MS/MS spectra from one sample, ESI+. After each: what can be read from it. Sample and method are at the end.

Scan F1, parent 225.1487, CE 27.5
s, above 40% of base peak: [125.060 [C7H9O2+ (C6H12O lost)], 163.112 [C11H15O+ (C2H6O2 lost)]]
m, 10-40%: [83.050 [C5H7O+ (C8H14O2 lost)], 97.065 [C6H9O+ (C7H12O2 lost)], 123.081 [C8H11O+ (C5H10O2 lost)], 151.075 [C9H11O2+ (C4H10O lost)], 181.123 [C11H17O2+ (C2H4O lost)], 225.149 [precursor]]
w, below 10%: [57.071 [C4H9+ (C9H12O3 lost)], 67.055 [C5H7+ (C8H14O3 lost)], 69.071 [C5H9+ (C8H12O3 lost)], 79.055 [C6H7+ (C7H14O3 lost)], 81.034 [C5H5O+ (C8H16O2 lost)], 81.071 [C6H9+ (C7H12O3 lost)], 91.055 [C7H7+ (C6H14O3 lost)], 93.071 [C7H9+ (C6H12O3 lost)], 95.050 [C6H7O+ (C7H14O2 lost)], 95.086 [C7H11+ (C6H10O3 lost)], 99.045 [C5H7O2+ (C8H14O lost)], 105.070 [C8H9+ (C5H12O3 lost)], 107.050 [C7H7O+ (C6H14O2 lost)], 107.086 [C8H11+ (C5H10O3 lost)], 109.065 [C7H9O+ (C6H12O2 lost)], 119.049 [C8H7O+ (C5H14O2 lost)], 119.086, 121.065, 121.101 [C9H13+ (C4H8O3 lost)], 123.044, 135.117, 145.101 [C11H13+ (C2H8O3 lost)], 147.044, 175.040, 180.042, 193.050, 207.065, 207.138 [C13H19O2+ (H2O lost)]]
Call: C13H21O3+; most likely C13H20O3 as [M+H]+. No structure assigned. Estimated probability 0.73.

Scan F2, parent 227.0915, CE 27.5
s, above 40% of base peak: [140.047 [C7H8O3+•], 155.070 [C8H11O3+ (C3H4O2 lost)], 181.050 [C9H9O4+ (C2H6O lost)]]
m, 10-40%: [73.029 [C3H5O2+ (C8H10O3 lost)], 95.050 [C6H7O+ (C5H8O4 lost)], 125.096 [C8H13O+ (C3H2O4 lost)], 209.081 [C11H13O4+ (H2O lost)], 227.091 [precursor]]
w, below 10%: [55.019 [C3H3O+ (C8H12O4 lost)], 55.055 [C4H7+ (C7H8O5 lost)], 65.040 [C5H5+ (C6H10O5 lost)], 67.055, 69.034 [C4H5O+ (C7H10O4 lost)], 69.071, 81.071, 83.050 [C5H7O+ (C6H8O4 lost)], 85.029 [C4H5O2+ (C7H10O3 lost)], 86.097, 91.055 [C7H7+ (C4H8O5 lost)], 93.071 [C7H9+ (C4H6O5 lost)], 95.086 [C7H11+ (C4H4O5 lost)], 97.065, 99.081 [C6H11O+ (C5H4O4 lost)], 107.086 [C8H11+ (C3H4O5 lost)], 109.065, 109.102, 110.037, 121.102 [C9H13+ (C2H2O5 lost)], 123.044 [C7H7O2+ (C4H8O3 lost)], 133.101, 153.055 [C8H9O3+ (C3H6O2 lost)], 153.091 [C9H13O2+ (C2H2O3 lost)], 167.070 [C9H11O3+ (C2H4O2 lost)], 181.083, 191.144, 209.154]
Call: [M+H]+ of C11H14O5; best candidate, uncertain: COc1cc(C(=O)CCO)cc(OC)c1O. Likely class: Organooxygen compounds. Estimated probability 0.66.
Candidates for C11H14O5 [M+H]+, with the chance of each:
  COc1cc(C(=O)CCO)cc(OC)c1O 0.66
  other 0.34

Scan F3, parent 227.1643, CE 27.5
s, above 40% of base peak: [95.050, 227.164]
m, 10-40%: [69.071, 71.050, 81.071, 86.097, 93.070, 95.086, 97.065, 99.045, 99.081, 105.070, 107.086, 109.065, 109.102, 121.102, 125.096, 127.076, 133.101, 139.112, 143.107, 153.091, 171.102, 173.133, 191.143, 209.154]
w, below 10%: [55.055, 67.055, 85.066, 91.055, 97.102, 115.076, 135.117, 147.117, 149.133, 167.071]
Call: Neutral losses: H2O to 209.154, 2 H2O to 191.143, 3 H2O to 173.133, C4H8 to 171.102. Fragments with one fitting formula: 171.102 C9H15O3+, 149.133 C11H17+, 143.107 C8H15O2+, 139.112 C9H15O+, 135.117 C10H15+, 127.076 C7H11O2+, 125.096 C8H13O+, 121.102 C9H13+, 115.076 C6H11O2+, 109.102 C8H13+, 109.065 C7H9O+, 107.086 C8H11+, 99.081 C6H11O+, 99.045 C5H7O2+, 97.102 C7H13+, 97.065 C6H9O+, 95.086 C7H11+, 95.050 C6H7O+, 93.070 C7H9+, 85.066 C5H9O+, 81.071 C6H9+. Formula: undetermined. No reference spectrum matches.

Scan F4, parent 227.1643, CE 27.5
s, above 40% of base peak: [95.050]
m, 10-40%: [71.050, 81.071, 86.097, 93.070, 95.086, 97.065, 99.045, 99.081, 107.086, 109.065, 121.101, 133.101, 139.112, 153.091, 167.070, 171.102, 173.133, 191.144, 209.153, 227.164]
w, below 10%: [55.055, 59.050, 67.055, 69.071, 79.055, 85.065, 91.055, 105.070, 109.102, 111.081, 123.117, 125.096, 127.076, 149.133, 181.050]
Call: Neutral losses: H2O to 209.153, 2 H2O to 191.144, 3 H2O to 173.133, C4H8 to 171.102. Fragments with one fitting formula: 171.102 C9H15O3+, 149.133 C11H17+, 139.112 C9H15O+, 127.076 C7H11O2+, 125.096 C8H13O+, 123.117 C9H15+, 121.101 C9H13+, 111.081 C7H11O+, 109.102 C8H13+, 109.065 C7H9O+, 107.086 C8H11+, 99.081 C6H11O+, 99.045 C5H7O2+, 97.065 C6H9O+, 95.086 C7H11+, 95.050 C6H7O+, 93.070 C7H9+, 85.065 C5H9O+, 79.055 C6H7+. Formula: undetermined. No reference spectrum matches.

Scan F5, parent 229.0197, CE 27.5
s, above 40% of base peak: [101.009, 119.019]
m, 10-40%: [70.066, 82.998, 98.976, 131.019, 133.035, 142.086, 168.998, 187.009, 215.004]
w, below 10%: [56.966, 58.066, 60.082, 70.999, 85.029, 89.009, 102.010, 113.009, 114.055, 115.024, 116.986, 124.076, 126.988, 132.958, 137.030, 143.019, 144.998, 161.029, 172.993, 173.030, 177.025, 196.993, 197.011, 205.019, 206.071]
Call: Neutral losses: C2H2O to 187.009, C2H4O2 to 168.998. Formula: undetermined. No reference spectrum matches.

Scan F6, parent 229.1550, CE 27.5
s, above 40% of base peak: [70.066 [C4H8N+ (C7H13NO3 lost)], 229.155 [precursor]]
m, 10-40%: [101.009, 119.019, 142.086 [C7H12NO2+ (C4H9NO lost)]]
w, below 10%: [56.966, 58.066 [C3H8N+ (C8H13NO3 lost)], 59.074, 60.082 [C3H10N+ (C8H11NO3 lost)], 68.050, 72.082, 73.029 [C3H5O2+ (C8H16N2O lost)], 82.998, 85.029, 96.081 [C6H10N+ (C5H11NO3 lost)], 98.976, 113.009, 114.055 [C5H8NO2+ (C6H13NO lost)], 114.092 [C6H12NO+ (C5H9NO2 lost)], 115.024, 116.986, 124.076 [C7H10NO+ (C4H11NO2 lost)], 126.988, 131.019, 133.035, 137.030, 143.019, 144.999, 168.999, 170.081 [C8H12NO3+ (C3H9N lost)], 187.009, 196.993, 205.020, 206.070, 215.004, 224.080]
Call: Best ion formula, uncertain: C11H21N2O3+. The call may need more than this one scan. Estimated probability 0.74.
Candidates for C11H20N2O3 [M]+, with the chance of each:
  Tmap, CC(C(=O)N1CCCC1C(=O)[O-])[N+](C)(C)C 0.30
  other 0.70

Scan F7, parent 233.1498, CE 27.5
s, above 40% of base peak: [74.061 [C3H8NO+ (C7H13NO3 lost)]]
m, 10-40%: [56.050 [C3H6N+ (C7H15NO4 lost)], 86.097 [C5H12N+ (C5H9NO4 lost)], 132.102 [C6H14NO2+ (C4H7NO2 lost)]]
w, below 10%: [57.034, 58.066, 84.045 [C4H6NO+ (C6H15NO3 lost)], 101.071, 187.144 [C9H19N2O2+ (CH2O2 lost)], 215.139, 233.150 [precursor]]
Call: C10H21N2O4+; most likely C10H20N2O4 as [M+H]+. No structure assigned. Likely class: Carboxylic acids and derivatives. Estimated probability 0.99.
Candidates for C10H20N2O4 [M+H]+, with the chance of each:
  Threonylleucine, CC(C)CC(NC(=O)C(N)C(C)O)C(=O)O 0.30
  Thr-Ile, CCC(C)C(NC(=O)C(N)C(C)O)C(=O)O 0.10
  other 0.60

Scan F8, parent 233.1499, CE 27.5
s, above 40% of base peak: [86.097 [C5H12N+ (C5H9NO4 lost)]]
m, 10-40%: [56.966, 98.976]
w, below 10%: [60.959, 61.029, 69.034, 69.071, 70.066, 72.082, 73.029, 74.061 [C3H8NO+ (C7H13NO3 lost)], 84.082, 84.960, 85.029, 97.029, 101.009, 101.950, 102.969, 110.976, 112.991, 115.024, 116.986, 119.019, 120.066 [C4H10NO3+ (C6H11NO lost)], 131.019, 132.958, 133.035, 143.019, 150.969, 161.030, 173.030, 187.099, 191.023, 191.041, 215.095, 233.149 [precursor]]
Call: C10H21N2O4+; most likely C10H20N2O4 as [M+H]+. No structure assigned. Likely class: Carboxylic acids and derivatives. Estimated probability 0.82.
Candidates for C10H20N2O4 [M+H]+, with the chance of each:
  Ile-Thr, CCC(C)C(N)C(=O)NC(C(=O)O)C(C)O 0.21
  other 0.79

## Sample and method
Species named by the depositors: Arundina graminifolia
Acquired on: Q Exactive
Data set: Reference metabolome of Arundina graminifolia, several tissues, redundant spectra removed
